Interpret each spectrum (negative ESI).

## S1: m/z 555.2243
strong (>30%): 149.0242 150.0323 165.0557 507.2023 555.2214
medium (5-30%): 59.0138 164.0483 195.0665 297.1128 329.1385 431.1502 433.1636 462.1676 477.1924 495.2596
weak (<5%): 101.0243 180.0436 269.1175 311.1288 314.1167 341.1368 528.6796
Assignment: [M-H]- of C30H36O10; a weak lead is COc1cc(C(O)C(CO)Oc2ccc(C3Oc4c(OC)cc(CCCO)cc4C3CO)cc2OC)ccc1O or something close to it. Energy setting: 27.5.
Structure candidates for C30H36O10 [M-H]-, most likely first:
- COc1cc(C(O)C(CO)Oc2ccc(C3Oc4c(OC)cc(CCCO)cc4C3CO)cc2OC)ccc1O, p=0.33
- COc1cc(CC2COC(c3ccc(OC(CO)C(O)c4ccc(O)c(OC)c4)c(OC)c3)C2CO)ccc1O, p=0.09
- COc1cc(C(O)C(CO)Oc2ccc(C3c4cc(O)c(OC)cc4CC(CO)C3CO)cc2OC)ccc1O, p=0.04
- none of these, p=0.54

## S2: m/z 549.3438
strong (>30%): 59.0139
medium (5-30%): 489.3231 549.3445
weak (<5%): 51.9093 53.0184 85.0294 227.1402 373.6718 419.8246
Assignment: Losses from the precursor: C2H4O2 to 489.3231. Assigned ions: 489.3231 C29H45O6-, 59.0139 C2H3O2-. Best ion formula, uncertain: C31H49O8-. Energy setting: 27.5.

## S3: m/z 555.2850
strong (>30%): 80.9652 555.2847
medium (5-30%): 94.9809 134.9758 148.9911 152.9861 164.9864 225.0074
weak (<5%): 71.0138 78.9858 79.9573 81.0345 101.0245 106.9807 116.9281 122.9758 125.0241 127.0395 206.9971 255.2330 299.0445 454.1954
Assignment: A weak lead: SQMG 16:0, C25H48O11S, [M-H]-. Energy setting: 27.5.

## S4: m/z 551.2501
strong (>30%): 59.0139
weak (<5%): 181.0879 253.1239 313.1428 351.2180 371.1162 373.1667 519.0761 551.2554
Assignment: Best ion formula, uncertain: C28H39O11-. Energy setting: 27.5.

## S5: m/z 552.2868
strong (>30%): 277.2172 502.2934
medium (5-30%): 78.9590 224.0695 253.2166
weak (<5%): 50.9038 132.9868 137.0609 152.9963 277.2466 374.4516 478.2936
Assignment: Fragments: 277.2172 C18H29O2-, 253.2166 C16H29O2-. A weak lead: LPC 18:3, C26H48NO7P, [M+Cl]-. Energy setting: 27.5.

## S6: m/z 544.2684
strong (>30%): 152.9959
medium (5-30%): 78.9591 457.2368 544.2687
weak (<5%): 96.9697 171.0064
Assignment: Peaks explained: 457.2368 C23H38O7P-, 152.9959 C3H6O5P-. A weak lead: LPS 20:4, C26H44NO9P, [M-H]-. Energy setting: 27.5.

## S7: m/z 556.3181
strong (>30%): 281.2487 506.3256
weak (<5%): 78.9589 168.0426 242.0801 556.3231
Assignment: A weak lead: LPC 18:1, C26H52NO7P, [M+Cl]-. Energy setting: 27.5.

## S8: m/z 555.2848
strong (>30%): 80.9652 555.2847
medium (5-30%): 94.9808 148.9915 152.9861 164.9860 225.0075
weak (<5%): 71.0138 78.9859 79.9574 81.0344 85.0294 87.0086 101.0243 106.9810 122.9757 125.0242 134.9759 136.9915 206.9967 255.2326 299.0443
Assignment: A weak lead: SQMG 16:0, C25H48O11S, [M-H]-. Energy setting: 27.5.

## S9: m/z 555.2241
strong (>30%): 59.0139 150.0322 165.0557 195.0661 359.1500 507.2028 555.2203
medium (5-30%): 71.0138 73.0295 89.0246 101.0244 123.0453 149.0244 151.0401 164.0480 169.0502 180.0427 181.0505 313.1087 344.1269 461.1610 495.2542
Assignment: Formula candidates: C30H35O10- (92% of fragment height). Top candidate: [M-H]- of C30H36O10. If C30H35O10-: fragments: 507.2028 C29H31O8-, 359.1500 C20H23O6-, 195.0661 C10H11O4-, 165.0557 C9H9O3-, 151.0401 C8H7O3-, 59.0139 C2H3O2-. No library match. Energy setting: 27.5.

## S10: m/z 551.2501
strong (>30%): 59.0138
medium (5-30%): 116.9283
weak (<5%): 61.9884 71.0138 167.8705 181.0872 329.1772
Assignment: Best ion formula, uncertain: C28H39O11-. Energy setting: 27.5.

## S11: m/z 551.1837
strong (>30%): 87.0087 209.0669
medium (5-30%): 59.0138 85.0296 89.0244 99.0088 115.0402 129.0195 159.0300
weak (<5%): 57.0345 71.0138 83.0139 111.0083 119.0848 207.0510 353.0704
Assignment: Fragments with one fitting formula: 129.0195 C5H5O4-, 87.0087 C3H3O3-, 85.0296 C4H5O2-. No confident formula. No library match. Energy setting: 27.5.

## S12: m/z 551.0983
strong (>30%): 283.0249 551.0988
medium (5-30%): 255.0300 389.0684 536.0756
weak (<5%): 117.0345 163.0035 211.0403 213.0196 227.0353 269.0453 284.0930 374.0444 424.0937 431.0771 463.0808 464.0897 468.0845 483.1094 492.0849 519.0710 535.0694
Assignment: Fragments: 431.0771 C24H15O8-, 269.0453 C15H9O5-, 227.0353 C13H7O4-, 117.0345 C8H5O-. Ion C31H19O10-, likely [M-H]- of C31H20O10; structure open. Energy setting: 27.5.
Structure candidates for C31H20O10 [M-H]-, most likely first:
- COc1cc(O)c2c(=O)cc(-c3ccc(O)cc3)oc2c1Oc1ccc(-c2cc(=O)c3c(O)cc(O)cc3o2)cc1, p=0.06
- Isocryptomerin, COc1cc2oc(-c3ccc(O)cc3)cc(=O)c2c(O)c1Oc1ccc(-c2cc(=O)c3c(O)cc(O)cc3o2)cc1, p=0.06
- none of these, p=0.88

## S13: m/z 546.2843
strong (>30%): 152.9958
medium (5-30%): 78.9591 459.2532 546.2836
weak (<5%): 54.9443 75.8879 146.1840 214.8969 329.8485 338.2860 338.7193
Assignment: Fragment formulas: 152.9958 C3H6O5P-, 78.9591 O3P-. A weak lead: LPS 20:3, C26H46NO9P, [M-H]-. Energy setting: 27.5.

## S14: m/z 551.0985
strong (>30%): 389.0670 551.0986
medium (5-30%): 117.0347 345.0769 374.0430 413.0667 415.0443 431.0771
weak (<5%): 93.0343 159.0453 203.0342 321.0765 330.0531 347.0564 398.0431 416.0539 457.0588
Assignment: Ion C31H19O10-, likely [M-H]- of C31H20O10; structure open. Likely class: Flavonoids. Energy setting: 27.5.
Structure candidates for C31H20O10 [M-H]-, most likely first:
- Sequoiaflavone, COc1cc(O)c2c(=O)cc(-c3ccc(O)c(-c4c(O)cc(O)c5c(=O)cc(-c6ccc(O)cc6)oc45)c3)oc2c1, p=0.10
- none of these, p=0.90

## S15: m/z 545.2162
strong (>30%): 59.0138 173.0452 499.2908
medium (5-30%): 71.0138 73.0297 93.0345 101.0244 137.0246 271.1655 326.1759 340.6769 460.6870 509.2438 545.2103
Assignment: Fragments with one fitting formula: 93.0345 C6H5O-, 73.0297 C3H5O2-, 59.0138 C2H3O2-. Possible markers: 93.0345 (phenolate). No confident formula. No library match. Energy setting: 27.5.

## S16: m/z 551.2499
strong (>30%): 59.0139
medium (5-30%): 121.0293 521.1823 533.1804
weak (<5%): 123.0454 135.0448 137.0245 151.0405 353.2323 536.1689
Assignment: Peaks explained: 121.0293 C7H5O2-, 59.0139 C2H3O2-. Best ion formula, uncertain: C28H39O11-. Energy setting: 27.5.

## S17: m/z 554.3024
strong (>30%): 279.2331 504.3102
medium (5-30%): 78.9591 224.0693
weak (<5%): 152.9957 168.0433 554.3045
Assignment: Likely the lipid LPC 18:2 (C26H50NO7P, [M+Cl]-). Energy setting: 27.5.

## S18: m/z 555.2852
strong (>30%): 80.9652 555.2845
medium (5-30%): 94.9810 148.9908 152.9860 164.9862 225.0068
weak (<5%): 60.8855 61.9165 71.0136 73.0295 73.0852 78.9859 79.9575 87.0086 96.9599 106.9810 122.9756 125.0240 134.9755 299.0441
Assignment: Fragment formulas: 225.0068 C6H9O7S-, 164.9862 C4H5O5S-, 80.9652 HO3S-. A weak lead: SQMG 16:0, C25H48O11S, [M-H]-. Energy setting: 27.5.

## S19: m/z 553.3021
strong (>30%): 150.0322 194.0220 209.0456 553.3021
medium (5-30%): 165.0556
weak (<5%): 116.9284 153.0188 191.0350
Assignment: Best ion formula, uncertain: C29H45O10-. Energy setting: 27.5.

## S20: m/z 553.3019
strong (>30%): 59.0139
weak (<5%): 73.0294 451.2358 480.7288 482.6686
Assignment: Ion C29H45O10-, likely [M-H]- of C29H46O10; structure open. Energy setting: 27.5.

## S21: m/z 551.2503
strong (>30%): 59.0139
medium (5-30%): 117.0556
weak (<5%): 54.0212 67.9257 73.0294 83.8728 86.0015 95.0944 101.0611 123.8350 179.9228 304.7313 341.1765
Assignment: Best ion formula, uncertain: C28H39O11-. Energy setting: 27.5.

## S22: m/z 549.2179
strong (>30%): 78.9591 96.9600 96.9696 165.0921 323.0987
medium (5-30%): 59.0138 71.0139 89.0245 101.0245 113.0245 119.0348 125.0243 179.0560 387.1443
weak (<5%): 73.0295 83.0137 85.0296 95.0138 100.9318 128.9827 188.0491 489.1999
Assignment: Fragments with one fitting formula: 101.0245 C4H5O3-, 89.0245 C3H5O3-, 59.0138 C2H3O2-. Possible markers: 89.0245 (lactate). No confident formula. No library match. Energy setting: 27.5.

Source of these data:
Source given for the study: Taxus wallichiana var. chinensis
MS platform: Q Exactive
Title: Reference metabolome of Taxus wallichiana var. chinensis, several tissues, redundant spectra removed
